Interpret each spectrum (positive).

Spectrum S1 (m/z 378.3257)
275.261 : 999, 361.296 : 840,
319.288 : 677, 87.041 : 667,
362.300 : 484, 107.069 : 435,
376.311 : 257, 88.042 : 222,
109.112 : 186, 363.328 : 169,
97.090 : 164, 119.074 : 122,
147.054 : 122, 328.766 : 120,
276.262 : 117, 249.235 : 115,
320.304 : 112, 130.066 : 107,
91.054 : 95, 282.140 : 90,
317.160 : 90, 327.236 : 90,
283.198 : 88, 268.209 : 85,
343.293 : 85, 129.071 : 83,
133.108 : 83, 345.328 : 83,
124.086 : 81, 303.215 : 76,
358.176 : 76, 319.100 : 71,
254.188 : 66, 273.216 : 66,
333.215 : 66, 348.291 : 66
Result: Mass differences fit NH3 to 361.296. Fragments with one fitting formula: 107.069 C4H11O3+. Tentative formulas, best first: C20H44NO5+ 0.24. Eluted at 1820 s.

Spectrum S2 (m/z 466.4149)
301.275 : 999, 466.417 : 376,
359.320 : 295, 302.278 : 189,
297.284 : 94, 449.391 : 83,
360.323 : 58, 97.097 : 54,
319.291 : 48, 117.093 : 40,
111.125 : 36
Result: Likely formula C25H52O6 ([M+NH4]+, ion C25H56NO6+). Much of the strong signal is not assigned to this ion. Eluted at 1932 s.

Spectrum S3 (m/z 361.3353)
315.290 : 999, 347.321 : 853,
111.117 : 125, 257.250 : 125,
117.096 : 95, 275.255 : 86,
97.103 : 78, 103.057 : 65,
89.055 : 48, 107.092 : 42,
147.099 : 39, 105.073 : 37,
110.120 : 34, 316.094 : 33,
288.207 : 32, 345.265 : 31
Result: Mass differences fit C2H6O to 315.290. Fragments with one fitting formula: 111.117 C8H15+, 97.103 C7H13+. Eluted at 1907 s.

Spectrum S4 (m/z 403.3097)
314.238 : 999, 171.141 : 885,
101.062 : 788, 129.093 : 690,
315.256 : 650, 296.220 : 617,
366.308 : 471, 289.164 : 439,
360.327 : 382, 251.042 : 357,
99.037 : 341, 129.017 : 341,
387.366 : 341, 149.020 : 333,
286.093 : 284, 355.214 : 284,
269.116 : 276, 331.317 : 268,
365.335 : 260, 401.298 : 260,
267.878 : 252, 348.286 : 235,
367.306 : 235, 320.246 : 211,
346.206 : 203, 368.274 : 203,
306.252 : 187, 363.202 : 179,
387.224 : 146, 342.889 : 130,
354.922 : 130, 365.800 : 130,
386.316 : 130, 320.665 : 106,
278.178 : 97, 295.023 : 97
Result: Mass differences fit H2O + NH3 to 368.274. Fragments with one fitting formula: 129.093 C7H13O2+. Eluted at 1783 s.

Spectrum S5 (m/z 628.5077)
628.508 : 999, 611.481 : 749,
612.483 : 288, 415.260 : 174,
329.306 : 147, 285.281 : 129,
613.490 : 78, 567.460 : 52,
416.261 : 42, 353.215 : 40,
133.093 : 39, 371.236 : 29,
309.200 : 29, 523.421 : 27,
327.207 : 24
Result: Ion formula probably C32H70NO10+. This scan alone may not settle the call. Eluted at 1818 s.

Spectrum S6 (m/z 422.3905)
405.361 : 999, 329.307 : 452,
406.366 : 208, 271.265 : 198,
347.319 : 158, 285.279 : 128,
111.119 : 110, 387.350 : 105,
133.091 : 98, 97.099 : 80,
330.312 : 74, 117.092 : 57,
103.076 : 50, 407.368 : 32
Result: Mass differences fit NH3 to 405.361, H2O + NH3 to 387.350. Eluted at 1900 s.

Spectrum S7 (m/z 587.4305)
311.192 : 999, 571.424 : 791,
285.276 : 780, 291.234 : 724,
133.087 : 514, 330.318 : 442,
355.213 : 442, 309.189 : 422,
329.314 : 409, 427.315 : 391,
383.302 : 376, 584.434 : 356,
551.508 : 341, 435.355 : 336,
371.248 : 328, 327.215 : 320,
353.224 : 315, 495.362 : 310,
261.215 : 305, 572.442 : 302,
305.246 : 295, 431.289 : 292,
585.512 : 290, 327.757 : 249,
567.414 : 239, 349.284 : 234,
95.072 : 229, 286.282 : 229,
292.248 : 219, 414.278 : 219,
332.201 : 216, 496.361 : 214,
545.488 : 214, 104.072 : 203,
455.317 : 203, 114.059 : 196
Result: Mass differences fit C3H9NO2 to 496.361. Fragments with one fitting formula: 104.072 C4H10NO2+. Eluted at 1736 s.

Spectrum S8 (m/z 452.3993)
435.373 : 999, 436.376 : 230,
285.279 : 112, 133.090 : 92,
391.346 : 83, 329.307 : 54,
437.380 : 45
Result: Tentatively CCCCCCCCCCCCCCOCCOCCOCCOCCOCCO or a related isomer (C24H50O6, [M+NH4]+). Estimated probability 0.64. Eluted at 1839 s.
Fragment ions: 391.346 C22H47O5+ (C2H7NO lost); 435.373 C24H51O6+ (NH3 lost)
Ranked candidates for C24H50O6 [M+NH4]+: CCCCCCCCCCCCCCOCCOCCOCCOCCOCCO, p=0.64; other, p=0.36

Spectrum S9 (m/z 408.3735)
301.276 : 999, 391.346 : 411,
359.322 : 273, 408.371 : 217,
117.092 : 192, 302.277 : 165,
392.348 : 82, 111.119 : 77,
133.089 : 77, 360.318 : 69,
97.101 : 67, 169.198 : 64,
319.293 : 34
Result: Likely formula C22H46O5 ([M+NH4]+, ion C22H50NO5+). Much of the strong signal is not assigned to this ion. Eluted at 1883 s.

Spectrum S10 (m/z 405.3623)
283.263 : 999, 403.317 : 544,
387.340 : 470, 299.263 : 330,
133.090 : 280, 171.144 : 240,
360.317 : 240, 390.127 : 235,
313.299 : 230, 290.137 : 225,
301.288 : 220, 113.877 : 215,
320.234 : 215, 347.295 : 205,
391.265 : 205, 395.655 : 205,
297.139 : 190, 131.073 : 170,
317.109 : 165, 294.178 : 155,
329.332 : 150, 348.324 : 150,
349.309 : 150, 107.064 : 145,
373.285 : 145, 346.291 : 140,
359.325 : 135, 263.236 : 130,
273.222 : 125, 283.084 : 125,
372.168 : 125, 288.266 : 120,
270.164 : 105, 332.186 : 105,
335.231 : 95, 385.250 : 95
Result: Mass differences fit C3H9N to 346.291. Eluted at 1900 s.

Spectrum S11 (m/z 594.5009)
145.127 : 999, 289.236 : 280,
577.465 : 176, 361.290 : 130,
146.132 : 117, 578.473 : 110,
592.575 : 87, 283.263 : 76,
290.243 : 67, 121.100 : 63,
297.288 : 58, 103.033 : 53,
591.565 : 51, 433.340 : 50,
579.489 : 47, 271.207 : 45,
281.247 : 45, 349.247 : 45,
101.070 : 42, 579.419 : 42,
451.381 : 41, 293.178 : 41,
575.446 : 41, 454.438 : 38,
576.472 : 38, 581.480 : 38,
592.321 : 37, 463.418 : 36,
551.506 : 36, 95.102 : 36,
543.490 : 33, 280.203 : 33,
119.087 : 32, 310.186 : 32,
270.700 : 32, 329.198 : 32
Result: Ion formula probably C32H68NO8+. This scan alone may not settle the call. Much of the strong signal is not assigned to this ion. Eluted at 1912 s.

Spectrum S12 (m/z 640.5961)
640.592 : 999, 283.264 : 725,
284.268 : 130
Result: Ion formula probably C39H78NO5+. Eluted at 1801 s.
Fragment ions: 283.264 C18H35O2+; 640.592 C39H78NO5+ (precursor)

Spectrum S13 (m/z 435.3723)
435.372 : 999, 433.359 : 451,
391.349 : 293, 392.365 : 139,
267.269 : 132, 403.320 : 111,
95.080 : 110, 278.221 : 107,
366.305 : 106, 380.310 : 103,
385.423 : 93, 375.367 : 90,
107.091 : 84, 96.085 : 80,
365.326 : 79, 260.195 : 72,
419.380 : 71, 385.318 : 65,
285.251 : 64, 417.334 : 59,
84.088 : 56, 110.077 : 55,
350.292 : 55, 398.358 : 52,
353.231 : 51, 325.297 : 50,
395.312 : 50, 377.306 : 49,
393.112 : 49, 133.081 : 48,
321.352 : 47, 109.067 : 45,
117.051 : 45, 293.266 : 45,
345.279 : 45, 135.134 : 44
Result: Ion formula probably C24H51O6+. This ion alone may not settle the call. Much of the strong signal is not assigned to this ion. Eluted at 1840 s.

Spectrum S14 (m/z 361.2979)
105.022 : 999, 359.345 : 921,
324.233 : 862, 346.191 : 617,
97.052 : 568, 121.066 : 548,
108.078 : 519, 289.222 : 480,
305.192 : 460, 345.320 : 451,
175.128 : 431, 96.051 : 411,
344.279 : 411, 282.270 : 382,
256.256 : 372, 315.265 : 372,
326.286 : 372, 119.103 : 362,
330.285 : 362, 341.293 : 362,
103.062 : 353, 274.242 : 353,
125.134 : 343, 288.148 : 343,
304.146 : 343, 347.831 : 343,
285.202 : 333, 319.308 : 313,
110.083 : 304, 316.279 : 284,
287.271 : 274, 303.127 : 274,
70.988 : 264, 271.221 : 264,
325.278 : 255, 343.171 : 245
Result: Mass differences fit HF to 341.293, 2 H2O to 325.278. Fragments with one fitting formula: 125.134 C9H17+. Eluted at 1821 s.

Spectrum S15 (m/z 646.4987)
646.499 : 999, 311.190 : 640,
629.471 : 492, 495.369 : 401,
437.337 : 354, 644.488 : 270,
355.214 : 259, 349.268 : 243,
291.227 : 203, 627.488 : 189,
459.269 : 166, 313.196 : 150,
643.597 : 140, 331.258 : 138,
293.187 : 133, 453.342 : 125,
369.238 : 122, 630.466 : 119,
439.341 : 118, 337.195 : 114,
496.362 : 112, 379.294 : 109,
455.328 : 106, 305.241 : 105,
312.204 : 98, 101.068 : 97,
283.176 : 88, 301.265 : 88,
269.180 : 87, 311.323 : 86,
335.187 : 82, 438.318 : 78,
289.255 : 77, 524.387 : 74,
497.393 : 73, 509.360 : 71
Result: Mass differences fit NH3 to 629.471. Tentative formulas, best first: C34H68N3O8+ 0.12. Eluted at 1793 s.

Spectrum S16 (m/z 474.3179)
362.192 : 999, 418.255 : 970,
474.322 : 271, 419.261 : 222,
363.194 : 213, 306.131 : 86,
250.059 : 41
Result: Ion formula probably C28H45NO3P+. Estimated probability 0.53. Eluted at 1848 s.
Fragment ions: 362.192 C20H29NO3P+ (C8H16 lost); 418.255 C24H37NO3P+ (C4H8 lost)
Ranked candidates for C28H44NO3P [M+H]+: CC(C)(C)c1ccc(OP(N)(=O)Oc2ccc(C(C)(C)C)cc2C(C)(C)C)c(C(C)(C)C)c1 (in silico), p=0.13; other, p=0.87

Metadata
Species: Micromonospora craterilacus
MS platform: micrOTOF-Q II
Preparation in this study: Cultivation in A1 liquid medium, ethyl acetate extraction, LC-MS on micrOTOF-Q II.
Run details: material: culture extract; medium: A1 liquid medium; extract: ethyl acetate
Data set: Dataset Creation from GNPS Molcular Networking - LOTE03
